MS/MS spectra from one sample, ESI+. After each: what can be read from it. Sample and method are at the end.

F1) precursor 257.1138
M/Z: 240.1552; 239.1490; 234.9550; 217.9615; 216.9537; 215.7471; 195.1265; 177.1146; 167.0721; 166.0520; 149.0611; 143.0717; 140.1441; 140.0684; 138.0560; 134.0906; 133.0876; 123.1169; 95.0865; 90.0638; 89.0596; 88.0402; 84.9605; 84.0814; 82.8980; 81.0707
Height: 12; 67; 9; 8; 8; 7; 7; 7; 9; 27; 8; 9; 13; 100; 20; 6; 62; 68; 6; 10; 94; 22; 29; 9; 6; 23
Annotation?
Best ion formula, uncertain: C11H17N2O5+. This scan alone may not settle the call. Observed at 1.0 min.

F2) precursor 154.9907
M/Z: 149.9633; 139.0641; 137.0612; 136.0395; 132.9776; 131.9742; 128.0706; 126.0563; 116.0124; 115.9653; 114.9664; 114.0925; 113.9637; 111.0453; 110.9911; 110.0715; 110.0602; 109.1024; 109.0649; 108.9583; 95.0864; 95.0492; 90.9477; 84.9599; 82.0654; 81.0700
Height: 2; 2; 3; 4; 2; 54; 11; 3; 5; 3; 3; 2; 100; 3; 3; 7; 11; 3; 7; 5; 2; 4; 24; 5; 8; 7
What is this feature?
Reads as iron adduct ion (FeC4H7N2O+). Observed at 1.0 min.

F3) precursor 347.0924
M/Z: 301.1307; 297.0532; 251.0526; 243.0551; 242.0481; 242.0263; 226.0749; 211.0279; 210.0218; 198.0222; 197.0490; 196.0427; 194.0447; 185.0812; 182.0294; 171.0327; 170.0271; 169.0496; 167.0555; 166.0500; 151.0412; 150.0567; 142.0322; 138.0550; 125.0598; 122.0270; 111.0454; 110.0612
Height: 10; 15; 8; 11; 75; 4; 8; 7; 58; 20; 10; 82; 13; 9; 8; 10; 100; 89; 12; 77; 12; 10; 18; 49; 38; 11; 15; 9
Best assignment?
C13H19N2O7S+; most likely C13H18N2O7S as [M+H]+. No structure assigned. This scan alone may not settle the call. Observed at 1.0 min.

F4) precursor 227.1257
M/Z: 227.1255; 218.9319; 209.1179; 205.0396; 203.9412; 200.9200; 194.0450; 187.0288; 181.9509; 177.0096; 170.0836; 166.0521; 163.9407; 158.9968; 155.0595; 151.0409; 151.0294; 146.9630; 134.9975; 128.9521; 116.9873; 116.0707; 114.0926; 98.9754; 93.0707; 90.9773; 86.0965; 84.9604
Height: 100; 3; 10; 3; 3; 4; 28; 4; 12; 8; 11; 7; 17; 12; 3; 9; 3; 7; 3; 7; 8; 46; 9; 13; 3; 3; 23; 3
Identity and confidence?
Fragments with one fitting formula: 86.0965 C5H12N+. No formula scored well. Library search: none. Observed at 1.0 min.

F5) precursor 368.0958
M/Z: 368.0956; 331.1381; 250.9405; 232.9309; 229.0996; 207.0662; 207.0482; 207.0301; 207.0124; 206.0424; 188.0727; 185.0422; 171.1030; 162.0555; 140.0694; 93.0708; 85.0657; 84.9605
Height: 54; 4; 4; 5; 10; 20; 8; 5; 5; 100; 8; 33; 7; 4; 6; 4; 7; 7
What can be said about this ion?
Precursor loses C6H10O5 to 206.0424. Fragments with one fitting formula: 85.0657 C5H9O+. No formula scored well. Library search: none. Observed at 1.0 min.

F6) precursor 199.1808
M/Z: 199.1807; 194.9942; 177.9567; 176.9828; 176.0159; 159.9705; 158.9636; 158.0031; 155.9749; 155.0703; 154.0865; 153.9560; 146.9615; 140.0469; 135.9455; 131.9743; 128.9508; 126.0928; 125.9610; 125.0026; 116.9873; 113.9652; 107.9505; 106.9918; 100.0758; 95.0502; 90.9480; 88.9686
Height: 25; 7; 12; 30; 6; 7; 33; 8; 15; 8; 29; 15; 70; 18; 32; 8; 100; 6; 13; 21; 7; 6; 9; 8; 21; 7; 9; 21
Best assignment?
Best ion formula, uncertain: C11H23N2O+. The call may need more than this one scan. Much of the strong signal is not assigned to this ion. Observed at 1.0 min.

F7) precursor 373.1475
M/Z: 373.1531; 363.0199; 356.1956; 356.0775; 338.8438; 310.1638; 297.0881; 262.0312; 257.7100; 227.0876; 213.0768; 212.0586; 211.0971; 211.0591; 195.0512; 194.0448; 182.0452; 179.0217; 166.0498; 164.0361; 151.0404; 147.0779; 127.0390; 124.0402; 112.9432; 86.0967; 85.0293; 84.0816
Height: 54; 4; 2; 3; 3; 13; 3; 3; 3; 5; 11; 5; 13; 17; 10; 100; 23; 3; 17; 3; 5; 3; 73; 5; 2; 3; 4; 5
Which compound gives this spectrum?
Fragments with one fitting formula: 124.0402 C6H6NO2+, 84.0816 C5H10N+. No formula scored well. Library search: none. Observed at 1.0 min.

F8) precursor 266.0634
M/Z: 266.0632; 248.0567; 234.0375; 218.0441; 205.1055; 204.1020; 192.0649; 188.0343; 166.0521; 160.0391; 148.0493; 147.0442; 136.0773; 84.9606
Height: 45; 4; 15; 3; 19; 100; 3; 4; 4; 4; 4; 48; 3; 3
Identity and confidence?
Precursor loses CH4O to 234.0375. Best ion formula, uncertain: C10H13NNaO6+. Another ion of the same compound would help confirm this. Much of the strong signal is not assigned to this ion. Observed at 1.0 min.

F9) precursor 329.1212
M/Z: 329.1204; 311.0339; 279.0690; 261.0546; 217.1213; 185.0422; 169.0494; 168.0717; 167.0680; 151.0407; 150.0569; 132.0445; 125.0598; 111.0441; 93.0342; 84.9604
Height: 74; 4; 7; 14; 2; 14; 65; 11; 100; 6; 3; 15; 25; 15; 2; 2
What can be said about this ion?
Precursor loses C6H10O5 to 167.0680. Fragment formulas: 169.0494 C8H9O4+, 167.0680 C7H12NaO3+, 125.0598 C7H9O2+, 111.0441 C6H7O2+. C13H22NaO8+; most likely C13H22O8 as [M+Na]+. No structure assigned. Observed at 1.0 min.

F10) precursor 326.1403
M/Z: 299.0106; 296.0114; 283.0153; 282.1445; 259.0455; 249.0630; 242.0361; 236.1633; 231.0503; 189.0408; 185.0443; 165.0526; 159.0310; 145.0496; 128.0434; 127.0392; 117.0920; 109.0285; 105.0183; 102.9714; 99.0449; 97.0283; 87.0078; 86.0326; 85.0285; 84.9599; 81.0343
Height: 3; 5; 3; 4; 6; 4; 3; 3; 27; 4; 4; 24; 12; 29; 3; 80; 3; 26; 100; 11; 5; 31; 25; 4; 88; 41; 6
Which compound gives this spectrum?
Fragments with one fitting formula: 127.0392 C6H7O3+, 105.0183 C3H5O4+, 85.0285 C4H5O2+. Formula candidates: C19H20NO4+ (score 0.24, explains 64%). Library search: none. Observed at 1.0 min.

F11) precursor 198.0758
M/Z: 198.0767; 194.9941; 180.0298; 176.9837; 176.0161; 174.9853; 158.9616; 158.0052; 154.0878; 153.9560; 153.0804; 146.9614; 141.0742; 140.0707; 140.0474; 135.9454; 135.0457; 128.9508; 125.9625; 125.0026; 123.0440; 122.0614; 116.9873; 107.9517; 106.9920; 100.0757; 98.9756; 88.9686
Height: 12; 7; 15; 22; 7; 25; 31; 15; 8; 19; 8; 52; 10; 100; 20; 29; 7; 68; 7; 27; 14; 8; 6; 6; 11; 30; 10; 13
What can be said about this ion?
Precursor loses C2H5NO2 to 123.0440. Best ion formula, uncertain: C9H12NO4+. This scan alone may not settle the call. Much of the strong signal is not assigned to this ion. Observed at 1.0 min.

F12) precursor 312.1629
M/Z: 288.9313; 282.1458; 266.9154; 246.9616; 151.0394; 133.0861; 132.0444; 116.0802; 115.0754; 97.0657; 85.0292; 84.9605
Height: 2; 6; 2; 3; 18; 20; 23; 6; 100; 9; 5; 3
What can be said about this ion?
Formula candidates: C16H26NO3S+ (score 0.74, explains 62%). If right, neutral C16H25NO3S, [M+H]+. Assuming C16H26NO3S+: fragments: 151.0394 C8H7O3+, 132.0444 C8H6NO+, 115.0754 C6H11O2+, 97.0657 C6H9O+. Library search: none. Observed at 1.0 min.

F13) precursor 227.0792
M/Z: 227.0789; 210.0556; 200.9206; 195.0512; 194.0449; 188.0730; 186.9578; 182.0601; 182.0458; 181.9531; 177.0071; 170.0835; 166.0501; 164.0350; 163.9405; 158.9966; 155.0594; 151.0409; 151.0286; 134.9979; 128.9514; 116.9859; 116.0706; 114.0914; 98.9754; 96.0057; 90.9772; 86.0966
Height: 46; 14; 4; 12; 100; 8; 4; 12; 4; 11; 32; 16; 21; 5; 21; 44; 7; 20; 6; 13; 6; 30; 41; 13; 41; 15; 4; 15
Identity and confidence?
Ion formula C11H12N2NaO2+; adduct and structure open. Another ion of the same compound would help confirm this. Observed at 1.1 min.

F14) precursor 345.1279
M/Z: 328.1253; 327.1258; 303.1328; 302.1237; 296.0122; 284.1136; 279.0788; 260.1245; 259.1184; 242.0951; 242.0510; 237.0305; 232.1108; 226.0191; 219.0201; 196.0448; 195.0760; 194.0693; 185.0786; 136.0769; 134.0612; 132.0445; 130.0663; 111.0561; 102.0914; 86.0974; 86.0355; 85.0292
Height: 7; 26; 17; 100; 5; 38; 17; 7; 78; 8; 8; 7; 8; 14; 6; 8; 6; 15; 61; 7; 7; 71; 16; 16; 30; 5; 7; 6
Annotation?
Fragments with one fitting formula: 111.0561 C5H7N2O+, 86.0974 C5H12N+, 85.0292 C4H5O2+. No formula scored well. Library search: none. Observed at 1.1 min.

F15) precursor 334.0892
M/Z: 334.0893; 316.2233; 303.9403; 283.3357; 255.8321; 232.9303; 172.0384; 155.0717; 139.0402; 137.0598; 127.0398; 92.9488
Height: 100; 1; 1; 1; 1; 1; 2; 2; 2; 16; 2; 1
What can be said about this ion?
Best ion formula, uncertain: C14H17NNaO7+. Another ion of the same compound would help confirm this. Observed at 1.1 min.

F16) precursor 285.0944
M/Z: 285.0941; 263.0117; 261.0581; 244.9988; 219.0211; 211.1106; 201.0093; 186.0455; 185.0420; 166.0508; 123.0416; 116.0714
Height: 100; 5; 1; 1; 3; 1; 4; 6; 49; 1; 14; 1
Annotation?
Precursor loses C6H10O5 to 123.0416. C11H18NaO7+; most likely C11H18O7 as [M+Na]+. No structure assigned. This scan alone may not settle the call. Observed at 1.1 min.

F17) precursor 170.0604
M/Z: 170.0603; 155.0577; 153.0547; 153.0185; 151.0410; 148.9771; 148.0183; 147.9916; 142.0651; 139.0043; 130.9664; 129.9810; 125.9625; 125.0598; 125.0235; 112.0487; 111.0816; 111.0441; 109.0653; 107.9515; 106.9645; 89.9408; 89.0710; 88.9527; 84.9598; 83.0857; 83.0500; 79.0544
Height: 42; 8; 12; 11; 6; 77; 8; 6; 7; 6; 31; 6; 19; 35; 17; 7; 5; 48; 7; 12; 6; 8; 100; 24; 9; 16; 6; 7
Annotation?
Best ion formula, uncertain: C11H8NO+. Another ion of the same compound would help confirm this. Much of the strong signal is not assigned to this ion. Observed at 1.1 min.

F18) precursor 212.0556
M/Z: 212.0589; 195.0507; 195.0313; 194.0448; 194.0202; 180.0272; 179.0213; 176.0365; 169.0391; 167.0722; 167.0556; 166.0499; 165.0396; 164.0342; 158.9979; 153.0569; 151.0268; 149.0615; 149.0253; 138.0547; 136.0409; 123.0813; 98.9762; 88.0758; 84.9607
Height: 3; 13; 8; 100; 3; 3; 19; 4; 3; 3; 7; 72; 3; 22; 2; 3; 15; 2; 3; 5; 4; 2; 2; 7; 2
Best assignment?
Precursor loses H2O to 194.0448, CH2O2 to 166.0499. Fragments: 194.0448 C9H8NO4+, 166.0499 C8H8NO3+, 164.0342 C8H6NO3+, 138.0547 C7H8NO2+. Likely DIMBOA, COc1ccc2c(c1)OC(O)C(=O)N2O (C9H9NO5, [M+H]+). Likely class: Benzoxazines. Observed at 1.1 min.
Possible structures for C9H9NO5 [M+H]+ (probability): 79% DIMBOA, COc1ccc2c(c1)OC(O)C(=O)N2O | 21% something else

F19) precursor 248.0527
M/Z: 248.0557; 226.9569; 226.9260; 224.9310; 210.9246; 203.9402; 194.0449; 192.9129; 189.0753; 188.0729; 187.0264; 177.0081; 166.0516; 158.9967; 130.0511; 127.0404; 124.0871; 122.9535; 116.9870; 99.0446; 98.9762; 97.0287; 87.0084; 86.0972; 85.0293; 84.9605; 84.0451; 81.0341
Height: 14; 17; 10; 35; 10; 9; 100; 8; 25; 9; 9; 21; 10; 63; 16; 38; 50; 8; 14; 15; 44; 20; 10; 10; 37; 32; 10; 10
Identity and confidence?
Best ion formula, uncertain: C10H11NNaO5+. Another ion of the same compound would help confirm this. Much of the strong signal is not assigned to this ion. Observed at 1.1 min.

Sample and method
Organism or sample type: Zea mays with Bacillus subtilis
Instrument: Q-Exactive
Preparation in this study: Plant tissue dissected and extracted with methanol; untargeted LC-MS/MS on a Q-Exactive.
Material: corn plant tissue
Extract: methanol
Treatment: Bacillus subtilis inoculation
Project: Corn-Bacillus Interaction V
Keywords: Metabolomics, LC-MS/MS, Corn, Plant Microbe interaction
